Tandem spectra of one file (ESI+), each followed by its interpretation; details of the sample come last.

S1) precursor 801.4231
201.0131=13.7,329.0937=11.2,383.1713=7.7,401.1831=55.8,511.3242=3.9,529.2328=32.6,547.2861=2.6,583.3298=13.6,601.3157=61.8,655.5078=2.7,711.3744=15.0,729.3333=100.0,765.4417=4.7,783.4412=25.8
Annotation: Best ion formula, uncertain: C40H65O16+. A better scan would help confirm this. RT 11.3 min.

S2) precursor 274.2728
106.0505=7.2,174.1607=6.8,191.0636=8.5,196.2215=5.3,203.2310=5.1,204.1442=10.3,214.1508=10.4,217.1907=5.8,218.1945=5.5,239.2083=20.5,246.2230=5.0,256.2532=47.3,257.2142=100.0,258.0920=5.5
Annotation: Best ion formula, uncertain: C16H36NO2+. Much of the strong signal is not assigned to this ion. RT 11.3 min.

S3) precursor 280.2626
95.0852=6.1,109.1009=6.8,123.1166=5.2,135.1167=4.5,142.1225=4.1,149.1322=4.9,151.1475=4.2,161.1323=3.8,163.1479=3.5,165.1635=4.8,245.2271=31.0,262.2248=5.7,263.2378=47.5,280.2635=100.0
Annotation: Composition C18H34NO+; not identified further. RT 11.4 min.

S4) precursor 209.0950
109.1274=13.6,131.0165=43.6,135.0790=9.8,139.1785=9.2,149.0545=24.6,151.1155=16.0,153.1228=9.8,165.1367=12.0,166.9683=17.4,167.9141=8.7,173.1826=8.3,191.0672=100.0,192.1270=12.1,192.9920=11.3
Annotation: Best ion formula, uncertain: C15H13O+. A better scan would help confirm this. Much of the strong signal is not assigned to this ion. RT 11.5 min.

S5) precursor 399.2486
95.1082=2.9,96.0330=3.2,98.9837=27.8 H4O4P+,101.0957=25.7 C6H13O+ (piece *CCOCCCC),116.8880=3.3,124.9992=13.1 C2H6O4P+,128.9534=6.2,137.9350=3.5,143.0102=28.9 C2H8O5P+,199.0726=100.0 C6H16O5P+,299.1606=4.5 C12H28O6P+ (piece *OP(=O)(OCCOCCCC)OCCOCCCC),336.1280=3.7,341.2235=5.4
Annotation: Likely Tri(butoxyethyl)phosphate, CCCCOCCOP(=O)(OCCOCCCC)OCCOCCCC (C18H39O7P, [M+H]+). Confidence 0.88. RT 11.5 min.
Ranked candidates for C18H39O7P [M+H]+: Tri(butoxyethyl)phosphate, CCCCOCCOP(=O)(OCCOCCCC)OCCOCCCC, p=0.88; not listed, p=0.12

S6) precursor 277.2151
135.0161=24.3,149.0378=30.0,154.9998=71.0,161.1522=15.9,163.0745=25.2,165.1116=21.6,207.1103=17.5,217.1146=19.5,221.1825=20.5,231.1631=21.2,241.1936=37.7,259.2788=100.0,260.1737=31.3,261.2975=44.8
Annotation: Composition C18H29O2+; not identified further. A better scan would help confirm this. Much of the strong signal is not assigned to this ion. RT 11.5 min.

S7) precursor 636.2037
149.0231=54.2 C8H5O3+,193.0492=69.6 C10H9O4+,199.0752=6.6 C13H11O2+,217.0856=8.8 C13H13O3+,235.0964=4.2 C13H15O4+,261.1110=6.0 C15H17O4+,341.0649=18.7 C18H13O7+,359.0746=4.3 C18H15O8+,385.0906=15.7 C20H17O8+,453.1506=2.7,533.1066=16.7 C28H21O11+,619.1796=100.0 C33H31O12+
Annotation: C33H34NO12+; most likely C33H30O12 as [M+NH4]+. No structure assigned. Confidence 0.87. RT 11.6 min.

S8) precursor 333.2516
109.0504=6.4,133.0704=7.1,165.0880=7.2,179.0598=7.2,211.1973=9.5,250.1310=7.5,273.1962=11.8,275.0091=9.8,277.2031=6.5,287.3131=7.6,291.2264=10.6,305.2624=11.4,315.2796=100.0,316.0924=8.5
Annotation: Best ion formula, uncertain: C20H33N2O2+. A better scan would help confirm this. Much of the strong signal is not assigned to this ion. RT 11.7 min.

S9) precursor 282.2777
95.0852=7.6 C7H11+,97.1008=12.9 C7H13+,109.1009=7.8 C8H13+,111.1165=9.2 C8H15+,114.0911=9.6 C6H12NO+,121.1010=8.0 C9H13+,128.1068=7.6 C7H14NO+,135.1166=10.7 C10H15+,142.1225=6.3 C8H16NO+,149.1324=9.7 C11H17+,163.1480=6.5,247.2419=33.9 C18H31+,265.2525=30.6 C18H33O+,282.2787=100.0 precursor
Annotation: Tentatively the lipid FA 18:1 amide (C18H35NO, [M+H]+). Confidence 0.61. RT 11.7 min.

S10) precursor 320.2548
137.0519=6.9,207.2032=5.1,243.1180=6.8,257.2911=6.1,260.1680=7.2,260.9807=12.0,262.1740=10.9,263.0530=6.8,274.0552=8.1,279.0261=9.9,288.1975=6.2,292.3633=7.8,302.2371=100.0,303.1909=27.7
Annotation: Best ion formula, uncertain: C18H35NNaO2+. This ion alone may not settle the call. RT 11.7 min.

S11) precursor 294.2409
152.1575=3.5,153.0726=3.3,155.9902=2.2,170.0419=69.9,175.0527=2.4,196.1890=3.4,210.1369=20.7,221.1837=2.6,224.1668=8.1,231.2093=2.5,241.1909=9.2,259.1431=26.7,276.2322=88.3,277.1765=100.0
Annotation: C18H32NO2+; most likely C18H31NO2 as [M+H]+. No structure assigned. Much of the strong signal is not assigned to this ion. RT 11.8 min.

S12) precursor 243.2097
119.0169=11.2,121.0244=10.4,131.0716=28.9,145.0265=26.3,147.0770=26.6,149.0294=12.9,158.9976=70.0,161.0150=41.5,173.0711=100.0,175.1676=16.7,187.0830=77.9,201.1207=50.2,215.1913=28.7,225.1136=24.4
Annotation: Composition C18H27+; not identified further. A better scan would help confirm this. Much of the strong signal is not assigned to this ion. RT 11.8 min.

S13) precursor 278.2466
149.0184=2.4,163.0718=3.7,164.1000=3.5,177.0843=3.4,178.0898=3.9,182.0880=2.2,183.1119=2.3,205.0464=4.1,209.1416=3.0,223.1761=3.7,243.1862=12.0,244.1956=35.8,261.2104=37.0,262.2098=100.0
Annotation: Composition C18H32NO+; not identified further. A better scan would help confirm this. Much of the strong signal is not assigned to this ion. RT 11.9 min.

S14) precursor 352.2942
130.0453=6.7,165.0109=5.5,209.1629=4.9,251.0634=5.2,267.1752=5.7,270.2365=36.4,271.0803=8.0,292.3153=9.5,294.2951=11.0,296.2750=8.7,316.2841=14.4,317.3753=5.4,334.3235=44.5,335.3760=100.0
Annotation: Best ion formula, uncertain: C20H38N3O2+. A better scan would help confirm this. Much of the strong signal is not assigned to this ion. RT 11.9 min.

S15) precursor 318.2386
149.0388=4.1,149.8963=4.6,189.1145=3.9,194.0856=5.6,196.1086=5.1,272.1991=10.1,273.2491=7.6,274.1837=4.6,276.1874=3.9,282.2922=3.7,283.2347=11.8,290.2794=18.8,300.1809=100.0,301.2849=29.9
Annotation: Composition C18H33NNaO2+; not identified further. This ion alone may not settle the call. RT 12.0 min.

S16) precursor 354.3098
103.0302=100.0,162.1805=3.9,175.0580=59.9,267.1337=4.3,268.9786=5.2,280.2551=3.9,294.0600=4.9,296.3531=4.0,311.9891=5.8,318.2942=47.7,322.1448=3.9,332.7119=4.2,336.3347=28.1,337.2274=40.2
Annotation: Reads as siloxane background ion. A better scan would help confirm this. Confidence 0.93. RT 12.0 min.

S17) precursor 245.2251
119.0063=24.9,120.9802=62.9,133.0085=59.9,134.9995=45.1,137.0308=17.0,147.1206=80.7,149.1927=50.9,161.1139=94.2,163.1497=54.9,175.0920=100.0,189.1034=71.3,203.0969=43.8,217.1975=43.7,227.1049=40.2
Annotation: Composition C18H29+; not identified further. A better scan would help confirm this. Much of the strong signal is not assigned to this ion. RT 12.1 min.

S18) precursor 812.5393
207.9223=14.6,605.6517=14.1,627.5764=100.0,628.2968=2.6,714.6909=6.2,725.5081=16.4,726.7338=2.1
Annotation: Best ion formula, uncertain: C44H79NO10P+. A better scan would help confirm this. RT 12.1 min.

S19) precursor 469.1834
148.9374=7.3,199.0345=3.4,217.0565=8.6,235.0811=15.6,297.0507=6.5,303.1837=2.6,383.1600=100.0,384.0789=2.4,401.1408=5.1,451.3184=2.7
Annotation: Best ion formula, uncertain: C26H29O8+. This ion alone may not settle the call. Much of the strong signal is not assigned to this ion. RT 12.2 min.

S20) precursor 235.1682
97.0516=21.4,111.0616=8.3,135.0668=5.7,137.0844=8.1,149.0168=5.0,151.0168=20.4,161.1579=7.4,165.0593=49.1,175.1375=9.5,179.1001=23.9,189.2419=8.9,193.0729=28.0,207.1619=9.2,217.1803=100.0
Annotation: Composition C15H23O2+; not identified further. A better scan would help confirm this. Much of the strong signal is not assigned to this ion. RT 12.3 min.

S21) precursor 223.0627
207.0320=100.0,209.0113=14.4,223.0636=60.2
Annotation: Reads as siloxane background ion. Confidence 0.95. RT 12.3 min.

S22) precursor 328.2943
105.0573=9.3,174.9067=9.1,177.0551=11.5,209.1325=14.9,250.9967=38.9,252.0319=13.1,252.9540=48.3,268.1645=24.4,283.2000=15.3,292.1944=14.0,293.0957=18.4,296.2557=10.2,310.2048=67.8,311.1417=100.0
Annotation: Best ion formula, uncertain: C18H38N3O2+. A better scan would help confirm this. Much of the strong signal is not assigned to this ion. RT 12.4 min.

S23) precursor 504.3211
128.9536=2.6,319.1089=6.3 C17H20O4P+,375.1711=100.0 C21H28O4P+,431.2331=67.6 C25H36O4P+,487.2961=17.5 C29H44O4P+
Annotation: Best ion formula, uncertain: C29H47NO4P+. Confidence 0.59. RT 12.5 min.
Ranked candidates for C29H43O4P [M+NH4]+: CC(C)(C)c1cc2c(c(C(C)(C)C)c1)OP(=O)(O)Oc1c(cc(C(C)(C)C)cc1C(C)(C)C)C2, p=0.47; not listed, p=0.53

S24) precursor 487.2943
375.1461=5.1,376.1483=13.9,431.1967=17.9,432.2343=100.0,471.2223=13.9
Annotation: Composition C29H44O4P+; not identified further. A better scan would help confirm this. Much of the strong signal is not assigned to this ion. RT 12.6 min.

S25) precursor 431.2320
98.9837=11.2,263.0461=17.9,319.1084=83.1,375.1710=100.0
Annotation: Neutral losses: C4H8 to 375.1710. Ranked ion formulas (unconfirmed): C25H36O4P+, score 0.55. Top candidate: [M+H]+ of C25H35O4P. If C25H36O4P+: assigned ions: 375.1710 C21H28O4P+, 319.1084 C17H20O4P+, 263.0461 C13H12O4P+, 98.9837 H4O4P+. RT 12.8 min.

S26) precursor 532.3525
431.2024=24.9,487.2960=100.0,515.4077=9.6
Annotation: Neutral losses: C2H7N to 487.2960. Ranked ion formulas (unconfirmed): C31H51NO4P+, score 0.09. RT 12.9 min.

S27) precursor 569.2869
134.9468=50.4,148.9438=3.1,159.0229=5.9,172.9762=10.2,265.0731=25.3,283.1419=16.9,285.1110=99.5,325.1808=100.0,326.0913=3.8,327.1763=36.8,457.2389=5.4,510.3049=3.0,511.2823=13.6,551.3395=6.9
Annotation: Best ion formula, uncertain: C36H41O6+. A better scan would help confirm this. RT 13.0 min.

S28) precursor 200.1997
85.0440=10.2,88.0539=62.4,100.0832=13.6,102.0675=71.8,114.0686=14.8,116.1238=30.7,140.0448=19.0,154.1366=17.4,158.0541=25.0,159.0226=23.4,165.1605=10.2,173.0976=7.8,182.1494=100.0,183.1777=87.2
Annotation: Best ion formula, uncertain: C12H26NO+. Much of the strong signal is not assigned to this ion. RT 13.1 min.

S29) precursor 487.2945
319.1086=19.1 C17H20O4P+,375.1712=100.0 C21H28O4P+,431.2333=14.2 C25H36O4P+
Annotation: Tentatively CC(C)(C)c1cc2c(c(C(C)(C)C)c1)OP(=O)(O)Oc1c(cc(C(C)(C)C)cc1C(C)(C)C)C2 (C29H43O4P, [M+H]+). Likely class: Organic phosphoric acids and derivatives. Confidence 0.54. RT 13.2 min.
Ranked candidates for C29H43O4P [M+H]+: CC(C)(C)c1cc2c(c(C(C)(C)C)c1)OP(=O)(O)Oc1c(cc(C(C)(C)C)cc1C(C)(C)C)C2, p=0.54; CC(C)(C)c1ccc2c(C(C)(C)C)c1Cc1c(C(C)(C)C)ccc(c1C(C)(C)C)OP(=O)(O)O2, p=0.04; COP1(=O)Oc2c(cc(C(C)(C)C)cc2C(C)(C)C)-c2cc(C(C)(C)C)cc(C(C)(C)C)c2O1, p=0.04; CC(C)(C)c1cc2c(c(C(C)(C)C)c1)Cc1c(cc(C(C)(C)C)cc1C(C)(C)C)OP(=O)(O)O2, p=0.04; not listed, p=0.34

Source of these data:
Organism: Homo sapiens
Acquired on: LTQ Orbitrap Velos
This injection: treatment: MERS-CoV delta16 mutant infection; time: 3 hours; material: Calu-3 2B4 cells; method: lipidomics, positive mode
Title: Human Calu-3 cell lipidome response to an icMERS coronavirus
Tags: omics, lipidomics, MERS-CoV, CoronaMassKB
